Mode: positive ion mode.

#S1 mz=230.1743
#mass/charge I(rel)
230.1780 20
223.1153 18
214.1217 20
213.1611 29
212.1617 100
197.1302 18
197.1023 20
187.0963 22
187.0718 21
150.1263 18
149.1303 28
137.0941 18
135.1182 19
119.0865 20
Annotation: Ion formula C12H24NO3+; adduct and structure open. This scan alone may not settle the call. Much of the strong signal is not assigned to this ion. tR 234 s.

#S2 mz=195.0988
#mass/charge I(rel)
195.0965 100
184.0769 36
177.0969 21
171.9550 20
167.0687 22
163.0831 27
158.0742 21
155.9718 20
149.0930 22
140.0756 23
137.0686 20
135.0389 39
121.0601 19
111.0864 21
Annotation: Precursor loses C2H4 to 167.0687, CH2O2 to 149.0930. tR 235 s.

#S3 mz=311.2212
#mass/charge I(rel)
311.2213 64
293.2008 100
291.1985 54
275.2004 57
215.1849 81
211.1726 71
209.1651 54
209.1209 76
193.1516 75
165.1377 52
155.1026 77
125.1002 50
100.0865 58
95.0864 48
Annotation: Precursor loses 2 H2O to 275.2004. Ion formula C18H31O4+; adduct and structure open. This scan alone may not settle the call. Much of the strong signal is not assigned to this ion. tR 236 s.

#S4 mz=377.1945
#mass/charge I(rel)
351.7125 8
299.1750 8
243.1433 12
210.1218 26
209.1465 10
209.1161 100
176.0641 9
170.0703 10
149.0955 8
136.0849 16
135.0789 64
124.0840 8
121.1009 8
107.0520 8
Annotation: Likely Bisphenol A bis(2,3-dihydroxypropyl) ether, CC(C)(c1ccc(OCC(O)CO)cc1)c1ccc(OCC(O)CO)cc1 (C21H28O6, [M+H]+). Class: Benzene and substituted derivatives. tR 236 s.
Structure candidates for C21H28O6 [M+H]+, most likely first: Bisphenol A bis(2,3-dihydroxypropyl) ether, CC(C)(c1ccc(OCC(O)CO)cc1)c1ccc(OCC(O)CO)cc1 0.84; CC(C)(c1ccc(OCCOCO)cc1)c1ccc(OCCOCO)cc1 0.05; none of these 0.11

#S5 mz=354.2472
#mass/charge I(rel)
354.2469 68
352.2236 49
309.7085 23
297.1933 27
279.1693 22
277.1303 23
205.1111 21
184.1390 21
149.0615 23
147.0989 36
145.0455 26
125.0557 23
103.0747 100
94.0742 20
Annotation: Not annotated. tR 236 s.

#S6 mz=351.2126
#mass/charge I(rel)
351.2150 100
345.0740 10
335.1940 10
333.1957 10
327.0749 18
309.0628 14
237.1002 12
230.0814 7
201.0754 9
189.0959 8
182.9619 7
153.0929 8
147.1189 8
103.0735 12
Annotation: Tentative composition C18H32NaO5+. Another ion of the same compound would help confirm this. tR 238 s.

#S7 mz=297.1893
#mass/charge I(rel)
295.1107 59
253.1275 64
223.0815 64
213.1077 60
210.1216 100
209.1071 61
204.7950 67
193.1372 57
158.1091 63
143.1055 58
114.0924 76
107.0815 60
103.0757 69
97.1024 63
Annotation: Tentative composition C13H29O7+. This scan alone may not settle the call. Much of the strong signal is not assigned to this ion. tR 238 s.

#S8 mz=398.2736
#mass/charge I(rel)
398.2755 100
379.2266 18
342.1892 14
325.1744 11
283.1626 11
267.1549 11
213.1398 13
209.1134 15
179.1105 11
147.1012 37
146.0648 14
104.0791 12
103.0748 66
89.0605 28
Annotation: Fragments with one fitting formula: 89.0605 C4H9O2+. Often a marker: 89.0605 (polyethylene glycol unit); isomers are possible. tR 241 s.

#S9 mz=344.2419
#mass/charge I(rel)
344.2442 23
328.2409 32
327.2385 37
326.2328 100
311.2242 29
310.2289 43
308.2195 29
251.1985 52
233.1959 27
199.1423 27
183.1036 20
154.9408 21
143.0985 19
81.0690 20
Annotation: Precursor loses H2O to 326.2328, 2 H2O to 308.2195. Ion formula C18H34NO5+; adduct and structure open. Much of the strong signal is not assigned to this ion. tR 241 s.

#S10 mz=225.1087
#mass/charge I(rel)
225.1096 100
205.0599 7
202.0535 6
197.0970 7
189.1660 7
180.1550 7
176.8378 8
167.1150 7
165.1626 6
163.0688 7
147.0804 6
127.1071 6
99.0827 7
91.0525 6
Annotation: Ion formula C10H18NaO4+; adduct and structure open. Another ion of the same compound would help confirm this. tR 242 s.

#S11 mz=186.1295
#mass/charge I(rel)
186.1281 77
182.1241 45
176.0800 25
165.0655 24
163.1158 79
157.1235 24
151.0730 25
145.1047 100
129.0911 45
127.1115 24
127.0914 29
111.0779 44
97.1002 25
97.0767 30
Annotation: Fragments with one fitting formula: 97.1002 C7H13+. tR 242 s.

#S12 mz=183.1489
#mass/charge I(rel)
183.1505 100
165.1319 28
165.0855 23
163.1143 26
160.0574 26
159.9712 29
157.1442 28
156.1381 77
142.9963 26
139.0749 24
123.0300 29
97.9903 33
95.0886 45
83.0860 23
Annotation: Precursor loses HCN to 156.1381. Fragments with one fitting formula: 83.0860 C6H11+. tR 242 s.

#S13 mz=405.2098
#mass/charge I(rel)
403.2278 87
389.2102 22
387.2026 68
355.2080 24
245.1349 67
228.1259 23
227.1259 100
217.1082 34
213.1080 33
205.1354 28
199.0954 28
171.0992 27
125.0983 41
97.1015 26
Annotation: Fragments with one fitting formula: 97.1015 C7H13+. tR 243 s.

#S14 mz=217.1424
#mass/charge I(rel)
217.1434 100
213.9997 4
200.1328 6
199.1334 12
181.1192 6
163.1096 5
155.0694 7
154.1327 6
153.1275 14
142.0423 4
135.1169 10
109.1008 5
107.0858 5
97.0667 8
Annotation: Precursor loses CH2O2 + H2O to 153.1275. Ion formula C11H21O4+; adduct and structure open. tR 243 s.

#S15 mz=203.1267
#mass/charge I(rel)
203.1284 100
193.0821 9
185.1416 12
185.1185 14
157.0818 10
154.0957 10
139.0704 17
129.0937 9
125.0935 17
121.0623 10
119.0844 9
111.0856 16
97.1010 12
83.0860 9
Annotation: Tentative composition C10H19O4+. tR 243 s.

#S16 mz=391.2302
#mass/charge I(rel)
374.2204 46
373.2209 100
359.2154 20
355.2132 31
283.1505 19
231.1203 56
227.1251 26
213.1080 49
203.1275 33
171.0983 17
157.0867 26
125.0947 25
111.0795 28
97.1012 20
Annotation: Precursor loses H2O to 373.2209. Fragments with one fitting formula: 97.1012 C7H13+. tR 245 s.

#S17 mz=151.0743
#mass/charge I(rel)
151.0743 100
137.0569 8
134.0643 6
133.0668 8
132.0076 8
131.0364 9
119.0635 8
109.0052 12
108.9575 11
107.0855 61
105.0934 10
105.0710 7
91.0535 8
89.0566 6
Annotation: Precursor loses CO2 to 107.0855, C2H4O2 to 91.0535. Likely formula C9H10O2 ([M+H]+, ion C9H11O2+). tR 246 s.

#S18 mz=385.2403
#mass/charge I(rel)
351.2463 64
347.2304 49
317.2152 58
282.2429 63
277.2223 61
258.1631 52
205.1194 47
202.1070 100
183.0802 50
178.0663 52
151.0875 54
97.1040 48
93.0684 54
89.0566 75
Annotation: Tentative composition C17H37O9+. This scan alone may not settle the call. Much of the strong signal is not assigned to this ion. tR 247 s.

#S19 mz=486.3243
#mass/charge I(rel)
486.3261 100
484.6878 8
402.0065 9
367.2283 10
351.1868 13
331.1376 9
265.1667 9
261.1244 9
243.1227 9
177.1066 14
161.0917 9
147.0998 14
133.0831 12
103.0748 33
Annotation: Unassigned. tR 248 s.

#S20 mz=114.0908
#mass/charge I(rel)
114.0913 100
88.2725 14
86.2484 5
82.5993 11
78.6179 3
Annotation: Ion formula C6H12NO+; adduct and structure open. This scan alone may not settle the call. tR 249 s.

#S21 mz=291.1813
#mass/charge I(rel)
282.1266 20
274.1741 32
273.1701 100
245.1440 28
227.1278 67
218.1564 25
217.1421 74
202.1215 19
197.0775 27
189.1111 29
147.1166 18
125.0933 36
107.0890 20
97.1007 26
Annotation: Precursor loses H2O to 273.1701. Fragments with one fitting formula: 147.1166 C11H15+, 97.1007 C7H13+. tR 250 s.

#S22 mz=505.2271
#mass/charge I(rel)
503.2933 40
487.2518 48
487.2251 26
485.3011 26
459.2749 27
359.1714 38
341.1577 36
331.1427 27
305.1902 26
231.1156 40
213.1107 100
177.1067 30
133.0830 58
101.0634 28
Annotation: Precursor loses C6H10O4 to 359.1714. Tentative composition C23H37O12+. Much of the strong signal is not assigned to this ion. tR 250 s.

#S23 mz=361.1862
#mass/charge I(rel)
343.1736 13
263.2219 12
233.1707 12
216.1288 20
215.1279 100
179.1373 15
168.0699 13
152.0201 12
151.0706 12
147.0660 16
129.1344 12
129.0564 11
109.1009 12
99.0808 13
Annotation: Precursor loses C6H10O4 to 215.1279. Tentative composition C18H25N4O4+. tR 250 s.

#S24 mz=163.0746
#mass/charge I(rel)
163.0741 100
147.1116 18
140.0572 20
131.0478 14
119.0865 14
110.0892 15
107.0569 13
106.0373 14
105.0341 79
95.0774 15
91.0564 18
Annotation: Precursor loses CH4O to 131.0478. Likely formula C10H10O2 ([M+H]+, ion C10H11O2+). tR 252 s.

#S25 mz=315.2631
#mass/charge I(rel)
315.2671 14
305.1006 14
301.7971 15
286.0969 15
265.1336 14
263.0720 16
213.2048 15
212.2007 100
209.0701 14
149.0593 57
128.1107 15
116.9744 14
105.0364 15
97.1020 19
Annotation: Ion formula C17H35N2O3+; adduct and structure open. This scan alone may not settle the call. Much of the strong signal is not assigned to this ion. tR 252 s.

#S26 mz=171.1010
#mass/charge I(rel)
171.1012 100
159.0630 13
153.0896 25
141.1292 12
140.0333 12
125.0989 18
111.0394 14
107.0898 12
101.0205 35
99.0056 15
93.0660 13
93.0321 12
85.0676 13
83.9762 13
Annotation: Precursor loses H2O to 153.0896. Ion formula C9H15O3+; adduct and structure open. tR 254 s.

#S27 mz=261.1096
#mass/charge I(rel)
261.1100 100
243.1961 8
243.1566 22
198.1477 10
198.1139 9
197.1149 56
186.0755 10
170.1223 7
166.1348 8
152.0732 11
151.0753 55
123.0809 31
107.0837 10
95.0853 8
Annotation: Tentative composition C13H18NaO4+. Another ion of the same compound would help confirm this. tR 254 s.

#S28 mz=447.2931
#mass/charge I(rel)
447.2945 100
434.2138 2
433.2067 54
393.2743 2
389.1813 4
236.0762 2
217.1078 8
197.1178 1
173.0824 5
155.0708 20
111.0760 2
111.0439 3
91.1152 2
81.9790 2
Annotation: Tentative composition C21H44NaO8+. Another ion of the same compound would help confirm this. tR 255 s.

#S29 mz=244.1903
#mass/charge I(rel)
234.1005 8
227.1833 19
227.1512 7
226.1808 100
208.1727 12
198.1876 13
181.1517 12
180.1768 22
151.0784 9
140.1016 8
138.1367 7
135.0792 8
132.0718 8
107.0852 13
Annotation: Precursor loses H2O to 226.1808. Likely formula C13H25NO3 ([M+H]+, ion C13H26NO3+). tR 255 s.

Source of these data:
Sample origin: Homo sapiens
Mass spectrometer: maXis
Extract: ethanol-water (1:1)
Method: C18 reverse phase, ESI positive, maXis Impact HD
Material: skin swab, middle finger
Clinical group: healthy
Study: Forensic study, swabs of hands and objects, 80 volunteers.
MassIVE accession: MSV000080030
